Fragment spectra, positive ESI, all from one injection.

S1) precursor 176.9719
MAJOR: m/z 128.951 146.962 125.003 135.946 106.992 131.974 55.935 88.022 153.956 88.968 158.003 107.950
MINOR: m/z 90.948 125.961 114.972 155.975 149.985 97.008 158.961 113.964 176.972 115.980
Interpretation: Reads as inorganic or metal-containing ion. Retention time: 129 s.

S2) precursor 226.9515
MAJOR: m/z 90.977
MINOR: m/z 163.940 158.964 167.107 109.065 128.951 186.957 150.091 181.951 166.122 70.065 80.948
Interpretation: Reads as inorganic or metal-containing ion. Retention time: 129 s.

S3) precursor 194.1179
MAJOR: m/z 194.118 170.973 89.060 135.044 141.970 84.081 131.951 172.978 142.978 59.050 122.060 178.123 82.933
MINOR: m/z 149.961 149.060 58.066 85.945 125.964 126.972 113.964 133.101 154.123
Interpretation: Ion formula probably C11H16NO2+. A better scan would help confirm this. Retention time: 137 s.

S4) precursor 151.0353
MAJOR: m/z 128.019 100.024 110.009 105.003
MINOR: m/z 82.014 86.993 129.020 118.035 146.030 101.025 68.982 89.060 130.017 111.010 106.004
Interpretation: Probably not a sample metabolite as such: magnesium adduct ion, MgC5H7N2O2+. Retention time: 144 s.

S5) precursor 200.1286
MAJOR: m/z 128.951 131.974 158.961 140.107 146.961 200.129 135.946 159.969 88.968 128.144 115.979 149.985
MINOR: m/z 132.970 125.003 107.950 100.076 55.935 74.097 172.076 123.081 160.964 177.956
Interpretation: Ion formula probably C10H18NO3+. Possibly formed in the source. Some main peaks are unassigned, so the spectrum may be mixed. Retention time: 152 s.

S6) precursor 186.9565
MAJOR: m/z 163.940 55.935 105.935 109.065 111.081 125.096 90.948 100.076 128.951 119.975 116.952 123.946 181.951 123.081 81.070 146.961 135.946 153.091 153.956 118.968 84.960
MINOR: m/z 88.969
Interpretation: Reads as inorganic or metal-containing ion. Retention time: 125 s.

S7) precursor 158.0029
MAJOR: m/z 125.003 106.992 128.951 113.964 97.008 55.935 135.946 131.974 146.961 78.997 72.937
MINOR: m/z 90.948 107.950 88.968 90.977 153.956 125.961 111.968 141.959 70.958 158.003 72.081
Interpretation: Probably not a sample metabolite as such: iron adduct ion, FeC5H10O2+. A better scan would help confirm this. Retention time: 139 s.

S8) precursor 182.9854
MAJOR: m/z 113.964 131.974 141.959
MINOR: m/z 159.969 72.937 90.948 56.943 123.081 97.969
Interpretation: Reads as inorganic or metal-containing ion. Retention time: 131 s.

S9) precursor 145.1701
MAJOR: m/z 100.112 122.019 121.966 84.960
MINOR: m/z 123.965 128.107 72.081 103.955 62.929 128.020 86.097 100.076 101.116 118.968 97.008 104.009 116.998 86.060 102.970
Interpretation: Ion C8H21N2+, likely [M+H]+ of C8H20N2; structure open. Some main peaks are unassigned, so the spectrum may be mixed. Retention time: 130 s.

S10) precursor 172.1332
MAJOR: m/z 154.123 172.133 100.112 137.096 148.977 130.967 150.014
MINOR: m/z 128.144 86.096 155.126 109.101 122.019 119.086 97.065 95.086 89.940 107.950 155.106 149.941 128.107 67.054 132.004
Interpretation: [M+H]+ of C9H17NO2, probably gabapentin, NCC1(CC(=O)O)CCCCC1. Retention time: 140 s.
Candidates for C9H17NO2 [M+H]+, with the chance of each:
- gabapentin, NCC1(CC(=O)O)CCCCC1 0.82
- something else 0.18
Annotated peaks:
- 67.054 = C5H7+
- 86.096 = C5H12N+
- 95.086 = C7H11+
- 97.065 = C6H9O+
- 100.112 = C6H14N+
- 109.101 = C8H13+
- 119.086 = C9H11+
- 128.107 = C7H14NO+
- 128.144 = C8H18N+
- 137.096 = C9H13O+
- 154.123 = C9H16NO+
- 155.106 = C9H15O2+
- 172.133 = C9H18NO2+ precursor

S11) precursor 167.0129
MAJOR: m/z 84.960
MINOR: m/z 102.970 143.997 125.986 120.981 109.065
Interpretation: Reads as inorganic or metal-containing ion. Retention time: 127 s.

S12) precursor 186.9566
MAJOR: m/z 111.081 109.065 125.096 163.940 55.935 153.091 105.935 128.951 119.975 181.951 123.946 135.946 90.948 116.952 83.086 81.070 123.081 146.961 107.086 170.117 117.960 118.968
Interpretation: Reads as inorganic or metal-containing ion. A better scan would help confirm this. Retention time: 137 s.

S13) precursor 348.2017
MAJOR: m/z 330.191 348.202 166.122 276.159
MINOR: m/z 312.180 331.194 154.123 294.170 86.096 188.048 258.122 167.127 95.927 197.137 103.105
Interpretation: Ion formula probably C16H30NO7+. Retention time: 138 s.
Annotated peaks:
- 86.096 = C5H12N+
- 154.123 = C9H16NO+
- 166.122 = C10H16NO+
- 276.159 = C16H22NO3+
- 294.170 = C16H24NO4+
- 330.191 = C16H28NO6+
- 348.202 = C16H30NO7+ precursor

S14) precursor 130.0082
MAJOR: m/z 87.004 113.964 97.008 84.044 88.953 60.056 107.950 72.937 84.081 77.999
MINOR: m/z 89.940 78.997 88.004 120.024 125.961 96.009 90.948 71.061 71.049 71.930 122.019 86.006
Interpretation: No formula scored well. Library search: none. Retention time: 134 s.

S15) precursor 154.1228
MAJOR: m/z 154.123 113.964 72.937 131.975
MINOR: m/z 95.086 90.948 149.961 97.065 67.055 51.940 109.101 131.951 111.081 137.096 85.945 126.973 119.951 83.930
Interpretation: Reads as inorganic or metal-containing ion. Retention time: 132 s.

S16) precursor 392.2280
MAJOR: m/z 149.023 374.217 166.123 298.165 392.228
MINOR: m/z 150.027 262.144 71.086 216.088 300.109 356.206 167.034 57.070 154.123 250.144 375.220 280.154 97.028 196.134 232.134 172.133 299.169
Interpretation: Ion formula probably C18H34NO8+. This spectrum alone may not be enough to confirm it. Retention time: 140 s.
Annotated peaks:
- 57.070 = C4H9+
- 71.086 = C5H11+
- 97.028 = C5H5O2+
- 149.023 = C8H5O3+
- 154.123 = C9H16NO+
- 166.123 = C10H16NO+
- 167.034 = C8H7O4+
- 196.134 = C11H18NO2+
- 262.144 = C15H20NO3+
- 280.154 = C15H22NO4+
- 298.165 = C15H24NO5+
- 356.206 = C18H30NO6+
- 374.217 = C18H32NO7+
- 392.228 = C18H34NO8+ precursor

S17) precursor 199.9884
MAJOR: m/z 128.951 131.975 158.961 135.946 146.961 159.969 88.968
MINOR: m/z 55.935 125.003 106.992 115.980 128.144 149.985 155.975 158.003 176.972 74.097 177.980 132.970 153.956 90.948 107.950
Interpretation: Reads as inorganic or metal-containing ion. Retention time: 125 s.

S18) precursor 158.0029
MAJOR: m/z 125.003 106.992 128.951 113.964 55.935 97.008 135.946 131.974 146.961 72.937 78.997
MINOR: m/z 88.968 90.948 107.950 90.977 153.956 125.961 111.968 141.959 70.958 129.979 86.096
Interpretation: Probably not a sample metabolite as such: iron adduct ion, FeC5H10O2+. A better scan would help confirm this. Retention time: 128 s.

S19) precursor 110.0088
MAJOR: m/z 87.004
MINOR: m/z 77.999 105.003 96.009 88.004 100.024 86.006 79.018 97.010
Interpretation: Probably not a sample metabolite as such: magnesium adduct ion, MgC3H4NO2+. Retention time: 143 s.

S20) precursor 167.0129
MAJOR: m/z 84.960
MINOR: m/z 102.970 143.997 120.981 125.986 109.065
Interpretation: Reads as inorganic or metal-containing ion. Retention time: 152 s.

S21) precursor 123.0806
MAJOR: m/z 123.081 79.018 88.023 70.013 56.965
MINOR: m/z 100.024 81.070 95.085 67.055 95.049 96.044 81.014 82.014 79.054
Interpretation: Ion C8H11O+, likely [M+H]+ of C8H10O; structure open. Retention time: 146 s.

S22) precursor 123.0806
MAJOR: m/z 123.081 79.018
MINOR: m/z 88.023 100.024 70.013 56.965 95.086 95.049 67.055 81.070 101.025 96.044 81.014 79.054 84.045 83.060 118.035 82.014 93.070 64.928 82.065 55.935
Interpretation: Ion C8H11O+, likely [M+H]+ of C8H10O; structure open. Retention time: 125 s.

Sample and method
Organism: Homo sapiens
Instrument: Q Exactive
Study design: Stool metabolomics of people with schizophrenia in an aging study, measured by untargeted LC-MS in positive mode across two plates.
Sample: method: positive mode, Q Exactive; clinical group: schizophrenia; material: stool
Project: Schizophrenia and aging study
Accession: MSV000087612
